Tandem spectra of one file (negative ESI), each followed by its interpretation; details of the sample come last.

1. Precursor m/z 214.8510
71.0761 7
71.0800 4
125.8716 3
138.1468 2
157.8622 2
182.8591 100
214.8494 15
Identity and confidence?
Likely inorganic or metal-containing ion. A better scan would help confirm this. The spectrum may be mixed. tR 2086 s. Energy setting: 21.5.

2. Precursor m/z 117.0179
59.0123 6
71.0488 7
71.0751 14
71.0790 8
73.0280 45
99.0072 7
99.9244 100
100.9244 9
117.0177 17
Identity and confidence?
Likely inorganic or metal-containing ion. The spectrum may be mixed. tR 2088 s. Energy setting: 21.5.

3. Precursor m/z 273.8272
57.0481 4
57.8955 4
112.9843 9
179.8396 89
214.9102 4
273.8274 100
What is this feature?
Likely inorganic or metal-containing ion. A better scan would help confirm this. tR 2088 s. Energy setting: 21.5.

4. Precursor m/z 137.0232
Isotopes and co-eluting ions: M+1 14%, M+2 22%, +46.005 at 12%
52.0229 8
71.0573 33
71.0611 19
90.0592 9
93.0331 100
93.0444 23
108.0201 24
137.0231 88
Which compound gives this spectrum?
Likely inorganic or metal-containing ion. A better scan would help confirm this. tR 2086 s. Energy setting: 21.5.

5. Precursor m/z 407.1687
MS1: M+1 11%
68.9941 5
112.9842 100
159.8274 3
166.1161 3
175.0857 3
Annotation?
Composition C19H26F3O6-; not identified further. Another ion of the same compound would help confirm this. tR 2088 s. Energy setting: 21.5.

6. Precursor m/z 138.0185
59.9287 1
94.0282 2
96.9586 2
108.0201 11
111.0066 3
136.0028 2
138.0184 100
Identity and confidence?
Likely inorganic or metal-containing ion. A better scan would help confirm this. tR 2087 s. Energy setting: 21.5.

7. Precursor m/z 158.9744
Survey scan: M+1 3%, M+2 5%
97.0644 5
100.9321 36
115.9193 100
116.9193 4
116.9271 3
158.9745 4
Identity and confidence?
Likely inorganic or metal-containing ion. tR 2087 s. Energy setting: 21.5.

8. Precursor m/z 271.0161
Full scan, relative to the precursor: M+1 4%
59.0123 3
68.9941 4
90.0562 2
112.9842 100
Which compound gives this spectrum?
Likely inorganic or metal-containing ion. A better scan would help confirm this. tR 2087 s. Energy setting: 21.5.

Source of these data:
Species: Solanum lycopersicum
Mass spectrometer: Thermo Q Exactive Plus Orbitrap
Preparation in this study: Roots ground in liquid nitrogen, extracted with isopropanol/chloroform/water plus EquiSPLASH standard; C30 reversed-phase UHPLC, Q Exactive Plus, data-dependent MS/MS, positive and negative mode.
Treatment: control (no waterlogging)
Extract: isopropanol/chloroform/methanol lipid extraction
Strain: Moneymaker
Method: C30 reversed phase, negative mode
Material: roots
Project: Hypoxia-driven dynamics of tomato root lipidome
